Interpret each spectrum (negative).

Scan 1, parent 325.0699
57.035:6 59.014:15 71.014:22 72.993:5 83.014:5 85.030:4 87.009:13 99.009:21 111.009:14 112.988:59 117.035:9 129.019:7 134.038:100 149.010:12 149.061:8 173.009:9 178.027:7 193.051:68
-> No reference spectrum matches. Candidate ion formulas, none certain: C11H18O9P- (score 0.59, explains 100%). If right, neutral C11H19O9P, [M-H]-. If C11H18O9P-: assigned ions: 193.051 C10H9O4-, 173.009 C6H5O6-, 149.061 C9H9O2-, 149.010 C4H5O6-, 129.019 C5H5O4-, 117.035 C8H5O-, 112.988 C4HO4-, 111.009 C5H3O3-, 99.009 C4H3O3-, 87.009 C3H3O3-, 85.030 C4H5O2-, 83.014 C4H3O2-, 72.993 C2HO3-, 71.014 C3H3O2-, 59.014 C2H3O2-, 57.035 C3H5O-. CE 27.5.

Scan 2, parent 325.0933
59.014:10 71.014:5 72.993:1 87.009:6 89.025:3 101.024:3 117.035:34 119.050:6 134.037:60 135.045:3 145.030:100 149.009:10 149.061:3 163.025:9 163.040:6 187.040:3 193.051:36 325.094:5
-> [M-H]- of C15H18O8; a weak lead is O=C(C=Cc1ccc(O)cc1)OC1C(O)OC(CO)C(O)C1O or something close to it. Class: Cinnamic acids and derivatives. CE 27.5.
Annotated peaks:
59.014 C2H3O2-
71.014 C3H3O2-
87.009 C3H3O3-
117.035 C8H5O-
119.050 C8H7O-
134.037 C8H6O2-•
145.030 C9H5O2-
149.009 C4H5O6-
163.025 C5H7O6-
163.040 C9H7O3-
193.051 C10H9O4-
325.094 C15H17O8- precursor
Candidates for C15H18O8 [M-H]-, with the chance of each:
O=C(C=Cc1ccc(O)cc1)OC1C(O)OC(CO)C(O)C1O 0.20
O=C(C=Cc1ccc(O)cc1)OC1C(CO)OC(O)C(O)C1O 0.03
not listed 0.77

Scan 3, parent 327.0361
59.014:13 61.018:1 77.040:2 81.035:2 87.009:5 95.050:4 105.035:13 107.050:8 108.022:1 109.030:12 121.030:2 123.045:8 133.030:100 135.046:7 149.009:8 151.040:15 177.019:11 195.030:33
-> Tentative composition C13H11O10-. CE 27.5.
Annotated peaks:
59.014 C2H3O2-
87.009 C3H3O3-
95.050 C6H7O-
105.035 C7H5O-
107.050 C7H7O-
109.030 C6H5O2-
123.045 C7H7O2-
133.030 C8H5O2-
135.046 C8H7O2-
149.009 C4H5O6-
151.040 C8H7O3-
177.019 C9H5O4-
195.030 C9H7O5-

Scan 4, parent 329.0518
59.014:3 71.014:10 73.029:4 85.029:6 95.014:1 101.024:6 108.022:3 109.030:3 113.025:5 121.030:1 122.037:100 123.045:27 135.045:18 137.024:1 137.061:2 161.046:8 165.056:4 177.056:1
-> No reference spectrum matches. Candidate ion formulas, none certain: C13H13O10- (score 0.80, explains 98%); C14H17O5S2- (score 0.10, explains 98%). If right, neutral C13H14O10, [M-H]-. If C13H13O10-: peaks explained: 161.046 C6H9O5-, 135.045 C8H7O2-, 123.045 C7H7O2-, 113.025 C5H5O3-, 101.024 C4H5O3-, 85.029 C4H5O2-, 71.014 C3H3O2-. CE 27.5.

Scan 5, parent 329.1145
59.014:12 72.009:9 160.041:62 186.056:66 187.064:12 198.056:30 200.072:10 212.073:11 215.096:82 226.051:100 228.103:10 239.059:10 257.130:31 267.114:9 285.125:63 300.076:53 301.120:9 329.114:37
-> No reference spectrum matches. Candidate ion formulas, none certain: C17H17N2O5- (score 0.81, explains 97%). If right, neutral C17H18N2O5, [M-H]-. If C17H17N2O5-: assigned ions: 301.120 C16H17N2O4-, 285.125 C16H17N2O3-, 267.114 C16H15N2O2-, 257.130 C15H17N2O2-, 228.103 C14H14NO2-, 226.051 C13H8NO3-, 200.072 C12H10NO2-, 198.056 C12H8NO2-, 186.056 C11H8NO2-, 160.041 C9H6NO2-, 72.009 C2H2NO2-, 59.014 C2H3O2-. Precursor loses CO2 to 285.125, C5H7NO3 to 200.072. CE 27.5.

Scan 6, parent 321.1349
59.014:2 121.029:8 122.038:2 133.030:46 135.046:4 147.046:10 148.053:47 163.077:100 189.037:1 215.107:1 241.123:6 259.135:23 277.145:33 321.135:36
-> Tentative composition C17H21O6-. CE 27.5.
Annotated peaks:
121.029 C7H5O2-
133.030 C8H5O2-
135.046 C8H7O2-
147.046 C9H7O2-
148.053 C9H8O2-•
163.077 C10H11O2-
241.123 C16H17O2-
259.135 C16H19O3-
277.145 C16H21O4-
321.135 C17H21O6- precursor

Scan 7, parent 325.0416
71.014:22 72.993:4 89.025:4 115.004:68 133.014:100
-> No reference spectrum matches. Candidate ion formulas, none certain: C10H13O12- (score 0.68, explains 100%); C11H17O7S2- (score 0.25, explains 100%). If right, neutral C10H14O12, [M-H]-. If C10H13O12-: fragment formulas: 133.014 C4H5O5-, 115.004 C4H3O4-, 72.993 C2HO3-, 71.014 C3H3O2-. CE 27.5.

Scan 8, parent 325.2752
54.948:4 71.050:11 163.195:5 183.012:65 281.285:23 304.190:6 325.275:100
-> Tentative composition C20H37O3-. CE 27.5.

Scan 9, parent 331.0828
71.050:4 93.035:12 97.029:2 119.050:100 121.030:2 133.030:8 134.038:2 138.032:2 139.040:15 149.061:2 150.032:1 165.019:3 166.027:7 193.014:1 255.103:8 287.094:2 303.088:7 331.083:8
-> Ion C17H15O7-, likely [M-H]- of C17H16O7; structure open. CE 27.5.
Annotated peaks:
93.035 C6H5O-
119.050 C8H7O-
133.030 C8H5O2-
139.040 C7H7O3-
303.088 C16H15O6-
331.083 C17H15O7- precursor

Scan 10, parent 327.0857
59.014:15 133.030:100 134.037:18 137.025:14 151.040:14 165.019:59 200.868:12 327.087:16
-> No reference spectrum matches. Candidate ion formulas, none certain: C11H20O9P- (score 0.28, explains 90%). Fragments with one fitting formula: 59.014 C2H3O2-. CE 27.5.

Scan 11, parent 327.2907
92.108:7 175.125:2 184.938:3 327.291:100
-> Tentative composition C20H39O3-. CE 27.5.

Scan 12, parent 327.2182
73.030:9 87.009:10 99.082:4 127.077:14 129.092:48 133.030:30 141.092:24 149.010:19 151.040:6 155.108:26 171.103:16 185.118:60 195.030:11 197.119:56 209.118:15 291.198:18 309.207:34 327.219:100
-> A weak lead: FA 18:2;O3, C18H32O5, [M-H]-. CE 27.5.
Annotated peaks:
73.030 C3H5O2-
87.009 C3H3O3-
99.082 C6H11O-
127.077 C7H11O2-
129.092 C7H13O2-
133.030 C8H5O2-
141.092 C8H13O2-
151.040 C8H7O3-
155.108 C9H15O2-
171.103 C9H15O3-
185.118 C10H17O3-
197.119 C11H17O3-
209.118 C12H17O3-
291.198 C18H27O3-
309.207 C18H29O4-
327.219 C18H31O5- precursor

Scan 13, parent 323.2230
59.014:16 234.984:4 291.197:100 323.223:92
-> Ion C19H31O4-, likely [M-H]- of C19H32O4; structure open. CE 27.5.
Annotated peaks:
59.014 C2H3O2-
291.197 C18H27O3-
323.223 C19H31O4- precursor

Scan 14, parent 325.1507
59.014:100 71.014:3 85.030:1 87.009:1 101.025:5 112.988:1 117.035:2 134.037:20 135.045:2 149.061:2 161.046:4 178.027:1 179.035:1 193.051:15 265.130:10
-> Tentative composition C13H25O9-. CE 27.5.
Annotated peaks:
59.014 C2H3O2-
101.025 C4H5O3-
134.037 C8H6O2-•
193.051 C10H9O4-
265.130 C11H21O7-

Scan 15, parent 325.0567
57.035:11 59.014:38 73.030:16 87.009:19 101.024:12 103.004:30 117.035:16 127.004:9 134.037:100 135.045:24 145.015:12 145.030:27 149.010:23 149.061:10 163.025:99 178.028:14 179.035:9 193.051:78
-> [M-H]- of C14H14O9; a weak lead is Fertaric acid, COc1cc(C=CC(=O)OC(C(=O)O)C(O)C(=O)O)ccc1O or something close to it. Class: Cinnamic acids and derivatives. CE 27.5.
Annotated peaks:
57.035 C3H5O-
59.014 C2H3O2-
73.030 C3H5O2-
87.009 C3H3O3-
101.024 C4H5O3-
103.004 C3H3O4-
117.035 C8H5O-
127.004 C5H3O4-
134.037 C8H6O2-•
135.045 C8H7O2-
145.015 C5H5O5-
145.030 C9H5O2-
149.010 C4H5O6-
149.061 C9H9O2-
163.025 C5H7O6-
178.028 C9H6O4-•
179.035 C9H7O4-
193.051 C10H9O4-
Candidates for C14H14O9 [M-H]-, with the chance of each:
Fertaric acid, COc1cc(C=CC(=O)OC(C(=O)O)C(O)C(=O)O)ccc1O 0.33
COC(=O)C(O)C(O)C(=O)OC(=O)C=Cc1ccc(O)c(O)c1 0.04
not listed 0.63

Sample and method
Organism listed for the study: Cercis glabra
Instrument: Q Exactive
Study: Reference metabolome of Cercis glabra, several tissues, redundant spectra removed
